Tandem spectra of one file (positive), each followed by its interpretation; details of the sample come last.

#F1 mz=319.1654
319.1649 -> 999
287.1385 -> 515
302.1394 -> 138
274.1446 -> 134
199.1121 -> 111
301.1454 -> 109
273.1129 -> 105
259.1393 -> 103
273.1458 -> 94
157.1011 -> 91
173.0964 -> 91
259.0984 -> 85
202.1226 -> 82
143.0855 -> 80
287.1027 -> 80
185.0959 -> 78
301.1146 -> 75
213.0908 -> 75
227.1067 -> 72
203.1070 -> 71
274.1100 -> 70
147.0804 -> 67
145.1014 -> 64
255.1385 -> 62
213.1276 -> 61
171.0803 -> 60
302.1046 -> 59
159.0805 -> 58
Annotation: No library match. No formula scored well. Mass differences fit NH3 to 302.1394, CH3NO to 274.1446. Fragments with one fitting formula: 145.1014 C11H13+, 143.0855 C11H11+. Retention 5.1 min.

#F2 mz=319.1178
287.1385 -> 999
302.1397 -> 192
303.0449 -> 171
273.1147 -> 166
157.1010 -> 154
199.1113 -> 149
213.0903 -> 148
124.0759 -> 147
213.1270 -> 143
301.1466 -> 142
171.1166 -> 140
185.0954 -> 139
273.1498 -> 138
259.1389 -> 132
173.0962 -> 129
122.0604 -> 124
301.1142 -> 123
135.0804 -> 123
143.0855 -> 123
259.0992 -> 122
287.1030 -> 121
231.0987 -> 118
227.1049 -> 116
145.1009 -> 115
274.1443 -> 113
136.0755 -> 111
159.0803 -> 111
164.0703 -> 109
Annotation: Ion formula C17H19O6+; adduct and structure open. May be an in-source fragment. Retention 5.1 min.

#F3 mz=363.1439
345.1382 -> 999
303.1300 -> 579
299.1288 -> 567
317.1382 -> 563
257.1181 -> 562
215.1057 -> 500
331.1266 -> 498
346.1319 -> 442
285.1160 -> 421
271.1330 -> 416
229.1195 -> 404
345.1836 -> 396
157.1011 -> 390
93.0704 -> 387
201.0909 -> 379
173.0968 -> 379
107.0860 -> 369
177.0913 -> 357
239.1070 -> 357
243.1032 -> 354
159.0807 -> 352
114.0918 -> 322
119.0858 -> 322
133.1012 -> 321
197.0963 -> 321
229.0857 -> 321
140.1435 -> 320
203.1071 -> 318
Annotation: Ion formula C19H23O7+; adduct and structure open. Confidence 0.95. Retention 5.2 min.
Ranked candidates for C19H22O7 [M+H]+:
Shinjulactone B, CC1=CC(=O)OC1C1(C)CC2OC(=O)CC3C(C)C(=O)C(O)=C1C23CO 13%
Diosbulbin C, CC12CC(c3ccoc3)OC13CC(OC3=O)C1C(C(=O)O)CC(O)CC12 7%
something else 80%
Annotated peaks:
93.0704 C7H9+
107.0860 C8H11+
119.0858 C9H11+
157.1011 C12H13+
159.0807 C11H11O+
173.0968 C12H13O+
177.0913 C11H13O2+
197.0963 C14H13O+
201.0909 C13H13O2+
203.1071 C13H15O2+
229.0857 C14H13O3+
239.1070 C16H15O2+
243.1032 C15H15O3+
257.1181 C16H17O3+
271.1330 C17H19O3+ loss of C2H4O4
299.1288 C18H19O4+ loss of CH2O2 + H2O
317.1382 C18H21O5+ loss of CH2O2

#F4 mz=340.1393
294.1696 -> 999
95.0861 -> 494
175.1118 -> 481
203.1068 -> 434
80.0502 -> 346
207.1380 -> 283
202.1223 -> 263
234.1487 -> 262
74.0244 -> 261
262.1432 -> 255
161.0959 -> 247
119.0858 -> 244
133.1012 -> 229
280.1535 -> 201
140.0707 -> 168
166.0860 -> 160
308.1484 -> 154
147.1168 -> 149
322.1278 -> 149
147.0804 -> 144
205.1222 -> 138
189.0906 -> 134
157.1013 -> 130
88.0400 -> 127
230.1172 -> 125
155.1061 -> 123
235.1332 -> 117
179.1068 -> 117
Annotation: Ion formula C16H22NO7+; adduct and structure open. Confidence 0.91. Retention 5.2 min.
Annotated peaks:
74.0244 C2H4NO2+
80.0502 C5H6N+
88.0400 C3H6NO2+
95.0861 C7H11+
119.0858 C9H11+
140.0707 C7H10NO2+
147.0804 C10H11O+
147.1168 C11H15+
157.1013 C12H13+
161.0959 C11H13O+
166.0860 C9H12NO2+
175.1118 C12H15O+
179.1068 C11H15O2+
189.0906 C12H13O2+
202.1223 C13H16NO+
203.1068 C13H15O2+
205.1222 C13H17O2+
207.1380 C13H19O2+
234.1487 C14H20NO2+
235.1332 C14H19O3+

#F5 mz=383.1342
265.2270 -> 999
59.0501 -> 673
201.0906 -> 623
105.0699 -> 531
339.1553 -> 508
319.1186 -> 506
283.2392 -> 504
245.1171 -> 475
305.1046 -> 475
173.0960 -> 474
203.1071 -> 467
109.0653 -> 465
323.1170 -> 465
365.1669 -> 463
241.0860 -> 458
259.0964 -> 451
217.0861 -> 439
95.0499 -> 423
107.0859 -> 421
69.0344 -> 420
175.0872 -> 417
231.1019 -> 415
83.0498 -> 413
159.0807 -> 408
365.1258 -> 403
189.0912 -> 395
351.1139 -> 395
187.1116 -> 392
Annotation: Likely formula C18H22O9 ([M+H]+, ion C18H23O9+). Confidence 0.89. Retention 5.2 min.
Annotated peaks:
59.0501 C3H7O+
69.0344 C4H5O+
83.0498 C5H7O+
95.0499 C6H7O+
105.0699 C8H9+
107.0859 C8H11+
109.0653 C7H9O+
159.0807 C11H11O+
173.0960 C12H13O+
187.1116 C13H15O+
189.0912 C12H13O2+
203.1071 C13H15O2+
217.0861 C13H13O3+
231.1019 C14H15O3+
241.0860 C15H13O3+
245.1171 C15H17O3+
259.0964 C15H15O4+
319.1186 C17H19O6+ loss of CH2O2 + H2O

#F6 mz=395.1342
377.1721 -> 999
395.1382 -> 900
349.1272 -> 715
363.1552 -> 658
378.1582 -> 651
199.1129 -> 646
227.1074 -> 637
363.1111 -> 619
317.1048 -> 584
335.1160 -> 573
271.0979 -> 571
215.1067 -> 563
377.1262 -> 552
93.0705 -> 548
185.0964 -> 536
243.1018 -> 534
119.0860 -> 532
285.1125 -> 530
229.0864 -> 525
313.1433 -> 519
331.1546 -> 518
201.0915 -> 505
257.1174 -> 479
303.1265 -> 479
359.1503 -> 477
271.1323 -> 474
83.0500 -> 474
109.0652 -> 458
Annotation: Likely formula C19H22O9 ([M+H]+, ion C19H23O9+). Confidence 0.96. Retention 5.1 min.
Annotated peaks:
83.0500 C5H7O+
93.0705 C7H9+
109.0652 C7H9O+
119.0860 C9H11+
185.0964 C13H13O+
199.1129 C14H15O+
201.0915 C13H13O2+
215.1067 C14H15O2+
227.1074 C15H15O2+
229.0864 C14H13O3+
243.1018 C15H15O3+
257.1174 C16H17O3+
271.0979 C16H15O4+
285.1125 C17H17O4+
395.1382 precursor

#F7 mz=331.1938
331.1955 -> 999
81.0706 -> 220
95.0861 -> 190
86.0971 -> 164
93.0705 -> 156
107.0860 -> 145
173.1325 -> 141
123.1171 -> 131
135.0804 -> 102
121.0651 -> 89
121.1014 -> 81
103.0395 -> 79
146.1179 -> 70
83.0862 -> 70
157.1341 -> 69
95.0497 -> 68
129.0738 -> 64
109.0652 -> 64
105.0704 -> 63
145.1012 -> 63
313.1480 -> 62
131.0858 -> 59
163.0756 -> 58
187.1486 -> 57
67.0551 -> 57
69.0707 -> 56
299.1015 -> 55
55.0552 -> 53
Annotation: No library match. No formula scored well. Fragments with one fitting formula: 173.1325 C13H17+, 157.1341 C8H17N2O+, 146.1179 C7H16NO2+, 145.1012 C11H13+, 131.0858 C10H11+, 123.1171 C9H15+, 121.0651 C8H9O+, 109.0652 C7H9O+, 107.0860 C8H11+, 105.0704 C8H9+, 103.0395 C4H7O3+, 95.0861 C7H11+, 95.0497 C6H7O+, 93.0705 C7H9+, 86.0971 C5H12N+, 83.0862 C6H11+, 81.0706 C6H9+. Retention 5.0 min.

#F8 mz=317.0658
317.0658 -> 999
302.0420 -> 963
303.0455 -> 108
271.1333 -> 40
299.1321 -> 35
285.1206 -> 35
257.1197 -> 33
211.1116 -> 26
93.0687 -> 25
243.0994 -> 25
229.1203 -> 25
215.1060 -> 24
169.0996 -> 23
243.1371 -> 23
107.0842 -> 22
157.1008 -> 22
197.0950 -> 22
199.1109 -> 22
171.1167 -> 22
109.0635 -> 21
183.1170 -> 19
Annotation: Tentative composition C16H13O7+. A better scan would help confirm this. Retention 5.1 min.

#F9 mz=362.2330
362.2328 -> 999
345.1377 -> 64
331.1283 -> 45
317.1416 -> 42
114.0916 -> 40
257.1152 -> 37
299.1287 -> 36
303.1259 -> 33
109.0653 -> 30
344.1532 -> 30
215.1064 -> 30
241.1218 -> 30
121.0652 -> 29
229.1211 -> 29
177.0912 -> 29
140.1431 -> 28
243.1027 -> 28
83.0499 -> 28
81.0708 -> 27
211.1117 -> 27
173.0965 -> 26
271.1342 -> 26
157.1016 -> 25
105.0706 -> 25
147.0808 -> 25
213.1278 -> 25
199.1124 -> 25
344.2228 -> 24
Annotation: Tentative composition C21H32NO4+. Confidence 0.84. Retention 5.2 min.
Annotated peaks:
81.0708 C6H9+
83.0499 C5H7O+
105.0706 C8H9+
109.0653 C7H9O+
114.0916 C6H12NO+
121.0652 C8H9O+
140.1431 C9H18N+
147.0808 C10H11O+
157.1016 C12H13+
173.0965 C12H13O+
177.0912 C11H13O2+
199.1124 C14H15O+
213.1278 C15H17O+
215.1064 C14H15O2+
344.2228 C21H30NO3+ loss of H2O
362.2328 precursor

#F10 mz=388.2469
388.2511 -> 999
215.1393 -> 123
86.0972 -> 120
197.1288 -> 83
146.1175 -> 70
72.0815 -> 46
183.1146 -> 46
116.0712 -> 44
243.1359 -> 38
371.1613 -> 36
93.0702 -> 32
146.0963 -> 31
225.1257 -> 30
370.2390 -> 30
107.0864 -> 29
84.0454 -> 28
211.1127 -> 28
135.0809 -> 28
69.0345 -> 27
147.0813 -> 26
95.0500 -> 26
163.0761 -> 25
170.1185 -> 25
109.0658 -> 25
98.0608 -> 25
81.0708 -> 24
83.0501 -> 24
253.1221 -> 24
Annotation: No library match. No formula scored well. Fragments with one fitting formula: 170.1185 C9H16NO2+, 146.0963 C10H12N+, 135.0809 C9H11O+, 116.0712 C5H10NO2+, 107.0864 C8H11+, 98.0608 C5H8NO+, 95.0500 C6H7O+, 93.0702 C7H9+, 86.0972 C5H12N+, 72.0815 C4H10N+. Retention 5.1 min.

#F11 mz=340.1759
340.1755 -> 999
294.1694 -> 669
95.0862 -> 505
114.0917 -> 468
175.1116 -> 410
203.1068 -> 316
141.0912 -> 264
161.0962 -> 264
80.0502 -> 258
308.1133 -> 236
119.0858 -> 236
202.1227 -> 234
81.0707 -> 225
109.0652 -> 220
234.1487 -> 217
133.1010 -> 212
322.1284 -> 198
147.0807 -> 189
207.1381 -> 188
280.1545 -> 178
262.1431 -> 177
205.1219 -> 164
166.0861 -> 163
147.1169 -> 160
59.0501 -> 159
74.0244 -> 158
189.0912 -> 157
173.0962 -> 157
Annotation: Likely formula C17H25NO6 ([M+H]+, ion C17H26NO6+). Likely class: Carboxylic acids and derivatives. Confidence 0.78. Retention 5.0 min.
Annotated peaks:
59.0501 C3H7O+
74.0244 C2H4NO2+
80.0502 C5H6N+
81.0707 C6H9+
95.0862 C7H11+
109.0652 C7H9O+
114.0917 C6H12NO+
119.0858 C9H11+
141.0912 C8H13O2+
147.0807 C10H11O+
147.1169 C11H15+
161.0962 C11H13O+
166.0861 C9H12NO2+
173.0962 C12H13O+
175.1116 C12H15O+
189.0912 C12H13O2+
202.1227 C13H16NO+
203.1068 C13H15O2+
207.1381 C13H19O2+
234.1487 C14H20NO2+
280.1545 C15H22NO4+ loss of C2H4O2
340.1755 precursor

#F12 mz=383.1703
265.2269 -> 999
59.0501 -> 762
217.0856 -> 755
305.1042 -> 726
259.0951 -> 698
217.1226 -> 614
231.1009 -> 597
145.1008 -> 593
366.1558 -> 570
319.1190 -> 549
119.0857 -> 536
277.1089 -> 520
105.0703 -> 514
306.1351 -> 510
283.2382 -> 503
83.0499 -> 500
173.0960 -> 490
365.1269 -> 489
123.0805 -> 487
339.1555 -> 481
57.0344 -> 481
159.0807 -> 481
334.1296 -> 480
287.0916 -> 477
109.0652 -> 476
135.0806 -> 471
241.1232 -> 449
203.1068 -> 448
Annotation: Likely formula C19H26O8 ([M+H]+, ion C19H27O8+). Confidence 0.98. Retention 5.2 min.
Annotated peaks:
57.0344 C3H5O+
59.0501 C3H7O+
83.0499 C5H7O+
105.0703 C8H9+
109.0652 C7H9O+
119.0857 C9H11+
135.0806 C9H11O+
145.1008 C11H13+
159.0807 C11H11O+
173.0960 C12H13O+
203.1068 C13H15O2+
217.0856 C13H13O3+
217.1226 C14H17O2+
241.1232 C16H17O2+
277.1089 C15H17O5+
287.0916 C16H15O5+ loss of C3H12O3
319.1190 C17H19O6+ loss of C2H8O2

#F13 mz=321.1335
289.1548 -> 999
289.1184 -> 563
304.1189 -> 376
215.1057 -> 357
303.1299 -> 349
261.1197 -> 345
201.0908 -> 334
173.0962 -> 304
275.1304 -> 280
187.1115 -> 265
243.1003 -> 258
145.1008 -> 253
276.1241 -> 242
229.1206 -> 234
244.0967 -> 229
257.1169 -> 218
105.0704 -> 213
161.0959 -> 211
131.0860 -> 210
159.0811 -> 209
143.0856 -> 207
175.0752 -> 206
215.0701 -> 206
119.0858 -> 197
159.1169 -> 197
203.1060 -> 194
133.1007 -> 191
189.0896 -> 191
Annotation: Likely formula C17H20O6 ([M+H]+, ion C17H21O6+). Retention 5.0 min.

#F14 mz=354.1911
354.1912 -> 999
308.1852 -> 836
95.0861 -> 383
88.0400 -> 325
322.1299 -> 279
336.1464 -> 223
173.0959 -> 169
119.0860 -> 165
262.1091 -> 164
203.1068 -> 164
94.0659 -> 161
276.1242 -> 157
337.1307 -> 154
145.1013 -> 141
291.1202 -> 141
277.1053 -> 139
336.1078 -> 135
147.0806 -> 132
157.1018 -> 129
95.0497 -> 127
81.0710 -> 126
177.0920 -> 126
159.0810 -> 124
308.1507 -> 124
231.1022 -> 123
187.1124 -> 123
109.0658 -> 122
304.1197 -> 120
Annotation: Ion formula C18H28NO6+; adduct and structure open. Confidence 0.98. Retention 5.1 min.
Annotated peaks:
81.0710 C6H9+
88.0400 C3H6NO2+
94.0659 C6H8N+
95.0497 C6H7O+
95.0861 C7H11+
109.0658 C7H9O+
119.0860 C9H11+
145.1013 C11H13+
147.0806 C10H11O+
157.1018 C12H13+
159.0810 C11H11O+
173.0959 C12H13O+
177.0920 C11H13O2+
187.1124 C13H15O+
203.1068 C13H15O2+
276.1242 C15H18NO4+ loss of C3H10O2
308.1507 C16H22NO5+ loss of C2H6O
354.1912 precursor

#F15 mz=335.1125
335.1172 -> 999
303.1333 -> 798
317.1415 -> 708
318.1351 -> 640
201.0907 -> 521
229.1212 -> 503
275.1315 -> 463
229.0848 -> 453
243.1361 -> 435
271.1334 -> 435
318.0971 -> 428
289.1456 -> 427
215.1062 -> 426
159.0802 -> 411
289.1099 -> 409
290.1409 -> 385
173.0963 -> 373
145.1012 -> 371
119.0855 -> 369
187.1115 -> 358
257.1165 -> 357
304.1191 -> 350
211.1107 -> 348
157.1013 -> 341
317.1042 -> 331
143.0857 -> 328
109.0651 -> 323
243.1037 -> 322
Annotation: Tentative composition C17H19O7+. This ion alone may not settle the call. Retention 5.2 min.

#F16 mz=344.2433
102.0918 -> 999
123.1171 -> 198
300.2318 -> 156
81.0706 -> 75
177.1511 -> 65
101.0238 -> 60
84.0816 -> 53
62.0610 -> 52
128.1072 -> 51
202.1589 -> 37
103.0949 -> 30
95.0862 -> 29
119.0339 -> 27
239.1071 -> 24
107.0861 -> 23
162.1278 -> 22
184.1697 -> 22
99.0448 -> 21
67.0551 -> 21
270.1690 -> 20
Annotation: Likely formula C18H33NO5 ([M+H]+, ion C18H34NO5+). Confidence 0.82. Retention 5.2 min.
Annotated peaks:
62.0610 C2H8NO+
81.0706 C6H9+
84.0816 C5H10N+
101.0238 C4H5O3+
102.0918 C5H12NO+
123.1171 C9H15+
128.1072 C7H14NO+

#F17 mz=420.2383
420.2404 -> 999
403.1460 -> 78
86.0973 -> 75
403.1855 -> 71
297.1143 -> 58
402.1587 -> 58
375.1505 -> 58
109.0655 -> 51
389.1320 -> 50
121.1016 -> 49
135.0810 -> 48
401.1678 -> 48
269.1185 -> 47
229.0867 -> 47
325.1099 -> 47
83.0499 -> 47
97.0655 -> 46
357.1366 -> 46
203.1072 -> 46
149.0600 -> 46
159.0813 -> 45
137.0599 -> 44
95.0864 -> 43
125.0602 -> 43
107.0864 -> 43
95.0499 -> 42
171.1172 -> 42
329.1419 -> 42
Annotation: Tentative composition C23H34NO6+. Confidence 0.89. Retention 5.0 min.
Annotated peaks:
83.0499 C5H7O+
95.0499 C6H7O+
95.0864 C7H11+
97.0655 C6H9O+
107.0864 C8H11+
109.0655 C7H9O+
125.0602 C7H9O2+
135.0810 C9H11O+
137.0599 C8H9O2+
149.0600 C9H9O2+
159.0813 C11H11O+
171.1172 C13H15+
203.1072 C13H15O2+
229.0867 C14H13O3+
420.2404 precursor

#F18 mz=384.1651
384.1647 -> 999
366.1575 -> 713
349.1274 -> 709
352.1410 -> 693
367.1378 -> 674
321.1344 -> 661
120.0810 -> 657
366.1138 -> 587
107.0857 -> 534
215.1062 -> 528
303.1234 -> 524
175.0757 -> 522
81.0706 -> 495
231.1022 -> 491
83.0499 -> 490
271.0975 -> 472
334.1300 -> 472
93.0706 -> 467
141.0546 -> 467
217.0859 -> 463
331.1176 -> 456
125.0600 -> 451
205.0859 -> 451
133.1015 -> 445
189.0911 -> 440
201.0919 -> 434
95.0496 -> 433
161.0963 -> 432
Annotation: Tentative composition C18H26NO8+. Confidence 0.84. Retention 5.0 min.
Annotated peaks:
81.0706 C6H9+
83.0499 C5H7O+
93.0706 C7H9+
95.0496 C6H7O+
107.0857 C8H11+
125.0600 C7H9O2+
141.0546 C7H9O3+
161.0963 C11H13O+
175.0757 C11H11O2+
189.0911 C12H13O2+
201.0919 C13H13O2+
205.0859 C12H13O3+
217.0859 C13H13O3+
231.1022 C14H15O3+
271.0975 C16H15O4+
303.1234 C17H19O5+ loss of CH7NO3
321.1344 C17H21O6+ loss of CH5NO2
331.1176 C18H19O6+ loss of 2 H2O + NH3
334.1300 C17H20NO6+ loss of CH6O2
352.1410 C17H22NO7+ loss of CH4O
384.1647 precursor

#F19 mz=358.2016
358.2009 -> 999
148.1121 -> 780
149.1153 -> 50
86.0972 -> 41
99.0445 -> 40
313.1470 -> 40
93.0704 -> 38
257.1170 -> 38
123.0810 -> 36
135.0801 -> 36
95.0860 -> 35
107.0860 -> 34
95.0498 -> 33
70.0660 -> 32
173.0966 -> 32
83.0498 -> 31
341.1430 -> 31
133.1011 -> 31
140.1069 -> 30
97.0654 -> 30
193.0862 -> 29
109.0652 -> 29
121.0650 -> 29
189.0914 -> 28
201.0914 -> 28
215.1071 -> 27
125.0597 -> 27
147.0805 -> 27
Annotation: Tentative composition C21H28NO4+. Confidence 0.89. Retention 5.1 min.
Annotated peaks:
70.0660 C4H8N+
83.0498 C5H7O+
86.0972 C5H12N+
93.0704 C7H9+
95.0498 C6H7O+
95.0860 C7H11+
99.0445 C5H7O2+
107.0860 C8H11+
135.0801 C9H11O+
148.1121 C10H14N+
173.0966 C12H13O+
358.2009 precursor

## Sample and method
Source given for the study: environmental samples
Study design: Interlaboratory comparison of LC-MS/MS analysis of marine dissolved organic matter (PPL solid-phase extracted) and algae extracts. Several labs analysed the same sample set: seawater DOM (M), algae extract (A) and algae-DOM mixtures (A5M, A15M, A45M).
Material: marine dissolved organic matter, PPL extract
Extract: PPL solid-phase extraction
Method: laboratory 12
Project: DOM LC-MS/MS Interlab Comparison 2020 COMPILED Dataset
Repository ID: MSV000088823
